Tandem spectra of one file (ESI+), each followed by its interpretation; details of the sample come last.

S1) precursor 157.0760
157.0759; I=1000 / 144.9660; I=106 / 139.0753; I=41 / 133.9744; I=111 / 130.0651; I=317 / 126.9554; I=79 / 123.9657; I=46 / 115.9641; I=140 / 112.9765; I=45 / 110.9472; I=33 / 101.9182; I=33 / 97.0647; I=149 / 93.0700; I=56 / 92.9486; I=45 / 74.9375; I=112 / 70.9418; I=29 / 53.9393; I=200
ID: Composition C10H9N2+; not identified further. Another ion of the same compound would help confirm this. RT = 1.2 min

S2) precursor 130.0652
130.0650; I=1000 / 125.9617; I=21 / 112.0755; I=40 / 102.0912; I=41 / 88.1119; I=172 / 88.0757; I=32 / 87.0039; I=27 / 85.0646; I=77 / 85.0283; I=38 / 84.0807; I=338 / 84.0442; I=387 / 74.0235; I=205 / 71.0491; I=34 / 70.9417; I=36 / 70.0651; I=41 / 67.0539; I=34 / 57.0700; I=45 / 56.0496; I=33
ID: Composition C9H8N+; not identified further. May be an in-source fragment. RT = 1.2 min

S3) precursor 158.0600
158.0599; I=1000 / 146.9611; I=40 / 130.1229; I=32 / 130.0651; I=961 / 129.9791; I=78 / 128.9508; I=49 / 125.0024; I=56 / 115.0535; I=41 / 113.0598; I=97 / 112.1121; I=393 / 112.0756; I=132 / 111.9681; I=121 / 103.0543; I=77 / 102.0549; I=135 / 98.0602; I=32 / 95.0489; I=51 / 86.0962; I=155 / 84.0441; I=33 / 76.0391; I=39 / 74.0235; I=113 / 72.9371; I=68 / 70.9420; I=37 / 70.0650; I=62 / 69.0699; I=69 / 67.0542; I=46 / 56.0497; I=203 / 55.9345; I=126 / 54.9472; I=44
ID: Tentative composition C10H8NO+. May be an in-source fragment. RT = 1.2 min

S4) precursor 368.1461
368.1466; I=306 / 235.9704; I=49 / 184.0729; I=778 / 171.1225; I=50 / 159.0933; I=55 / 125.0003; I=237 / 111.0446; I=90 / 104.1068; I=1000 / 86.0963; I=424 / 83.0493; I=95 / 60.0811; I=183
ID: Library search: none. Formula candidates: C16H27KNO6+ (86% of fragment height). Fragments with one fitting formula: 104.1068 C5H14NO+, 86.0963 C5H12N+, 83.0493 C5H7O+, 60.0811 C3H10N+. RT = 1.2 min

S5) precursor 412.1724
412.1725; I=308 C16H31NO9P+ precursor / 394.1623; I=39 / 184.0732; I=729 / 137.0599; I=19 / 129.0546; I=10 / 124.9997; I=257 C2H6O4P+ / 109.0646; I=23 / 104.1069; I=1000 C5H14NO+ / 98.9841; I=25 / 91.0542; I=12 / 86.0963; I=536 C5H12N+ / 81.0698; I=56 C6H9+ / 79.0541; I=26 / 71.0730; I=47 / 60.0809; I=160 C3H10N+ / 57.0335; I=12 / 55.0182; I=10
ID: Tentatively the lipid LPC 8:2;O2 (C16H30NO9P, [M+H]+). RT = 1.3 min

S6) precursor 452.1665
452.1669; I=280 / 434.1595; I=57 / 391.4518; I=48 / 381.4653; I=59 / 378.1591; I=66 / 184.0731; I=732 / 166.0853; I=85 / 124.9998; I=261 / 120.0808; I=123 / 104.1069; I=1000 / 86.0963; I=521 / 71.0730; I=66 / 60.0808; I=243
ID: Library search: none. Formula candidates: C23H27NNaO7+ (77% of fragment height). Fragments with one fitting formula: 120.0808 C8H10N+, 104.1069 C5H14NO+, 86.0963 C5H12N+, 60.0808 C3H10N+. RT = 1.3 min

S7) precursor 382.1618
382.1595; I=259 C15H29NO8P+ precursor / 364.1515; I=52 C15H27NO7P+ loss of H2O / 259.1772; I=47 / 242.8565; I=44 / 184.0732; I=683 / 124.9996; I=180 C2H6O4P+ / 104.1069; I=1000 C5H14NO+ / 101.0605; I=43 C5H9O2+ / 98.9843; I=43 H4O4P+ / 97.0648; I=80 C6H9O+ / 86.0964; I=391 C5H12N+ / 86.0531; I=40 / 79.0787; I=37 / 71.0730; I=76 / 60.0809; I=111 C3H10N+
ID: Tentative composition C15H29NO8P+. RT = 3.0 min

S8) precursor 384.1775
384.1766; I=373 C15H31NO8P+ precursor / 366.1648; I=44 / 201.1119; I=44 C10H17O4+ / 184.0727; I=681 / 124.9998; I=138 C2H6O4P+ / 104.1069; I=1000 C5H14NO+ / 86.0963; I=385 C5H12N+ / 81.0697; I=122 C6H9+ / 71.0730; I=50 / 60.0808; I=97 C3H10N+
ID: Tentatively the lipid LPC 7:1;O (C15H30NO8P, [M+H]+). RT = 3.1 min

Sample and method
Organism: Mus musculus
Acquired on: Q Exactive
Material: blood serum
Extract: 70% methanol
Study: BAAT knockout mouse metabolome
